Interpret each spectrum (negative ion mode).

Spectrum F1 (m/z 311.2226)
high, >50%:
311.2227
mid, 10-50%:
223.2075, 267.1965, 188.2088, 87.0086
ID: Best ion formula, uncertain: C18H31O4-. The spectrum may be mixed. Retention time: 11.2 min. Energy setting: 30.
Annotated peaks: 87.0086: C3H3O3-; 223.2075: C15H27O- (loss of C3H4O3); 267.1965: C16H27O3- (loss of C2H4O); 311.2227: C18H31O4- precursor

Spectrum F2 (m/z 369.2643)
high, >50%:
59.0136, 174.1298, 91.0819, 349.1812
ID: Best ion formula, uncertain: C21H37O5-. The spectrum may be mixed. Retention time: 11.1 min. Energy setting: 30.

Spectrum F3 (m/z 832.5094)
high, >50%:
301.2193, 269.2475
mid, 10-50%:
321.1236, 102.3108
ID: Best ion formula, uncertain: C44H76NNaO10P-. Another ion of the same compound would help confirm this. Retention time: 11.4 min. Energy setting: 30.

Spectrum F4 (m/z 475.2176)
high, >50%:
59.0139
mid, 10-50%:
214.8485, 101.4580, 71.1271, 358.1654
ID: Ion formula C22H35O11-; adduct and structure open. This scan alone may not settle the call. The spectrum may be mixed. Retention time: 11.3 min. Energy setting: 30.

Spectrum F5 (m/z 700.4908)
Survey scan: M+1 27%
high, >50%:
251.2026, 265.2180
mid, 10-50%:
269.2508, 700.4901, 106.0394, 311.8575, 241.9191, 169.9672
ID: Best ion formula, uncertain: C38H71NO8P-. Retention time: 11.4 min. Energy setting: 30.
Annotated peaks: 265.2180: C17H29O2-; 700.4901: C38H71NO8P- precursor

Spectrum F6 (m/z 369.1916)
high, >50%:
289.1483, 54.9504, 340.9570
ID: Best ion formula, uncertain: C19H29O7-. Another ion of the same compound would help confirm this. The spectrum may be mixed. Retention time: 11.3 min. Energy setting: 30.

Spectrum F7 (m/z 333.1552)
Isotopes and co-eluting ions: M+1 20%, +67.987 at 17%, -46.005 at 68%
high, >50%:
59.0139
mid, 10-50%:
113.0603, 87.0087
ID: Best ion formula, uncertain: C15H25O8-. Retention time: 11.2 min. Energy setting: 30.
Annotated peaks: 59.0139: C2H3O2-; 87.0087: C3H3O3-; 113.0603: C6H9O2-

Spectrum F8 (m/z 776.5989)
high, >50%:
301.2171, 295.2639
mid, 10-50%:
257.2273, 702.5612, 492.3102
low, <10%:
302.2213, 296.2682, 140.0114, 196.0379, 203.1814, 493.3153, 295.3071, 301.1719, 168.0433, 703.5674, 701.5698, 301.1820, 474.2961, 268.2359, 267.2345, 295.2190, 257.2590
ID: Probably SM 35:1;O2, C40H81N2O6P, as [M+CH3COO]-. The selected precursor is its M+1 isotope peak. The spectrum may be mixed. Retention time: 11.3 min. Energy setting: 30.

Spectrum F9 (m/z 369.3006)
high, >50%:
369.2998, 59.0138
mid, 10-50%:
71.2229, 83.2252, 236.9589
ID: Ion formula C22H41O4-; adduct and structure open. This scan alone may not settle the call. The spectrum may be mixed. Retention time: 11.4 min. Energy setting: 30.

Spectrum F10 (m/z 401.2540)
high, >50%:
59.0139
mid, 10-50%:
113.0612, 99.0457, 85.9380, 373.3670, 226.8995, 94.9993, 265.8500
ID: Best ion formula, uncertain: C21H37O7-. The spectrum may be mixed. Retention time: 11.4 min. Energy setting: 30.
Annotated peaks: 59.0139: C2H3O2-; 94.9993: CH3O5-; 99.0457: C5H7O2-; 113.0612: C6H9O2-

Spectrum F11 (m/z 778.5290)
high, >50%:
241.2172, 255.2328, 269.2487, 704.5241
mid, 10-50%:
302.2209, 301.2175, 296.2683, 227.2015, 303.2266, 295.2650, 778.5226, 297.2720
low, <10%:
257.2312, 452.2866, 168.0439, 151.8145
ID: Best ion formula, uncertain: C44H75NO8P-. The spectrum may be mixed. Retention time: 11.3 min. Energy setting: 30.

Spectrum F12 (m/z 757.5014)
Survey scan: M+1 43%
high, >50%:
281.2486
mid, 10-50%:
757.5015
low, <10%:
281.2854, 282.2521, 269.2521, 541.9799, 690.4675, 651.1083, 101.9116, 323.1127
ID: Likely formula C41H75O10P ([M-H]-, ion C41H74O10P-). Retention time: 11.4 min. Energy setting: 30.
Annotated peaks: 281.2486: C18H33O2-; 281.2854: C19H37O-; 757.5015: C41H74O10P- precursor

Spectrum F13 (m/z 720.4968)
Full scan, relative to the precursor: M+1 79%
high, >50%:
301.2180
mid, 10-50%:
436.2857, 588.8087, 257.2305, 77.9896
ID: Best ion formula, uncertain: C41H71NO7P-. Another ion of the same compound would help confirm this. Retention time: 11.2 min. Energy setting: 30.
Annotated peaks: 301.2180: C20H29O2-

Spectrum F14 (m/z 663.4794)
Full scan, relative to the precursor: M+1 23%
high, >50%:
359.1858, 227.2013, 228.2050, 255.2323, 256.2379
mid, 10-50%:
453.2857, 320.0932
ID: Lipid PE 30:0 (C35H70NO8P, [M-H]-); chains and positions are not fixed. The selected precursor is its M+1 isotope peak. Retention time: 11.2 min. Energy setting: 30.

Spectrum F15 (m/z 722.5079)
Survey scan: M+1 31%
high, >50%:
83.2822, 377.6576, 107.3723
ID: Best ion formula, uncertain: C45H69O7-. The selected precursor is its M+1 isotope peak. Retention time: 11.3 min. Energy setting: 30.

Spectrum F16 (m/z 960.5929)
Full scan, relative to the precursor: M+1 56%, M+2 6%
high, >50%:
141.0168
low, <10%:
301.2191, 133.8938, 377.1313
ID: Best ion formula, uncertain: C51H88NNaO12P-. Another ion of the same compound would help confirm this. Retention time: 11.1 min. Energy setting: 30.
Annotated peaks: 141.0168: C4H6NaO4-

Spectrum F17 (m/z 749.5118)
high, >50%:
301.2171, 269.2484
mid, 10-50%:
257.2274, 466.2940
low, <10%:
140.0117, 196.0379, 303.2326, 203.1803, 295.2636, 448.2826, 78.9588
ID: Likely formula C43H75O8P ([M-H]-, ion C43H74O8P-). Retention time: 11.4 min. Energy setting: 30.
Ranked candidates for C43H75O8P [M-H]-: CCC=CCC=CCC=CCC=CCC=CCCCC(=O)OC(COC(=O)CCCCCCCCCCCCCCCCCC)COP(=O)(O)OC 0.20; CCC=CCC=CCC=CCC=CCC=CCCCC(=O)OC(COC(=O)CCCCCCCCCCCCCCCC)COP(=O)(O)OCCC (in silico) 0.07; CCC=CCC=CCC=CCC=CCC=CCCCC(=O)OC(COC(=O)CCCCCCCCCCCCCCCCC)COP(=O)(O)OCC 0.03; other 0.70
Annotated peaks: 257.2274: C19H29-; 269.2484: C17H33O2-; 301.2171: C20H29O2-; 303.2326: C20H31O2-

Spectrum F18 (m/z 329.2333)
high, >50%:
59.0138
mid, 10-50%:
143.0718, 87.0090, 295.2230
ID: Ion formula C18H33O5-; adduct and structure open. This scan alone may not settle the call. The spectrum may be mixed. Retention time: 11.2 min. Energy setting: 30.
Annotated peaks: 59.0138: C2H3O2-; 87.0090: C3H3O3-; 143.0718: C7H11O3-

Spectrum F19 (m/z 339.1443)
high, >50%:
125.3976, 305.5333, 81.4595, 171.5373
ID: Best ion formula, uncertain: C17H23O7-. Another ion of the same compound would help confirm this. The spectrum may be mixed. Retention time: 11.4 min. Energy setting: 30.

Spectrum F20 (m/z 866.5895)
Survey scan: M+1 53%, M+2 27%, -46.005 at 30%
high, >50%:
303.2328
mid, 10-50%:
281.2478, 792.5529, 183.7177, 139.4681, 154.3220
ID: Ion formula C48H85NO10P-; adduct and structure open. Retention time: 11.3 min. Energy setting: 30.
Annotated peaks: 281.2478: C18H33O2-; 303.2328: C20H31O2-; 792.5529: C45H79NO8P- (loss of C3H6O2)

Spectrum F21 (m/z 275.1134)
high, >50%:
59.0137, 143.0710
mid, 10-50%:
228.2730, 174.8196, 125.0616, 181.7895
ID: Best ion formula, uncertain: C12H19O7-. The spectrum may be mixed. Retention time: 11.1 min. Energy setting: 30.
Annotated peaks: 59.0137: C2H3O2-; 125.0616: C7H9O2-; 143.0710: C7H11O3-

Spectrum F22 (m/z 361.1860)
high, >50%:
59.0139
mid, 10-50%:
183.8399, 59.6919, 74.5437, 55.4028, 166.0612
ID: Best ion formula, uncertain: C17H29O8-. Much of the strong signal is not assigned to this ion. The spectrum may be mixed. Retention time: 11.1 min. Energy setting: 30.

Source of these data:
Source: Caenorhabditis elegans
MS platform: Thermo Orbitrap ID-X Tribrid
Material: whole worms (day 1 adults)
Genotype: wild type
Time: day 1 adult
Method: negative mode lipidomics, C18
Medium: NGM plates with OP50, 51 mM NaCl
This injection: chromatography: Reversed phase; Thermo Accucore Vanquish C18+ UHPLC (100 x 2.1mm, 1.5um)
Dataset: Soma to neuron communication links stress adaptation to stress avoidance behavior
